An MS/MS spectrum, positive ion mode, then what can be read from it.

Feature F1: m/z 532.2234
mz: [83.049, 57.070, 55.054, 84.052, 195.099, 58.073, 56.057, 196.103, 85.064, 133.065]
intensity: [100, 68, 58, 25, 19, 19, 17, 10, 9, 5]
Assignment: [M+Na]+ of C26H36O10; a weak lead is CC=C(C)C(=O)OC(c1cc(OC)c2c(c1)OCO2)C(C)OC(=O)C(C)(O)C(C)OC(=O)CC(C)C or something close to it. The selected precursor is its M+1 isotope peak. Confidence 0.52. tR 203 s.

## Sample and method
Source: Thapsia garganica
Preparation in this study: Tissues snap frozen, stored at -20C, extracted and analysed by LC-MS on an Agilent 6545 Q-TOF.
Title: Thapsia Chemical Defense
Keywords: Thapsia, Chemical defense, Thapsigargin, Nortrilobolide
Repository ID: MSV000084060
